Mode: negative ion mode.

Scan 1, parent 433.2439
59.0139:100(C2H3O2-) 87.0084:40(C3H3O3-) 97.0656:38(C6H9O-) 152.8992:25 171.0606:23 244.9766:33 384.4352:28
Call: Tentative composition C21H37O9-. The spectrum may be mixed. It comes off at 27.1 min. CE 30.

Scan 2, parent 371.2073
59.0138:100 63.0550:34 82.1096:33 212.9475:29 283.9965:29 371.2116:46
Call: Tentative composition C19H31O7-. The spectrum may be mixed. It comes off at 27.2 min. CE 30.

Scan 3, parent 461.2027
59.0139:100(C2H3O2-) 68.3652:26 81.1808:27 113.0609:31(C6H9O2-)
Call: Tentative composition C21H33O11-. The spectrum may be mixed. It comes off at 27.2 min. CE 30.

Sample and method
Sample origin: Caenorhabditis elegans
Acquired on: Thermo Orbitrap ID-X Tribrid
Medium: NGM plates with OP50, 51 mM NaCl
Time: day 1 adult
Material: whole worms (day 1 adults)
Method: negative mode lipidomics, C18
Genotype: osm-8(dr170) mutant
This injection: sample source: C.Elegans tissue
Title: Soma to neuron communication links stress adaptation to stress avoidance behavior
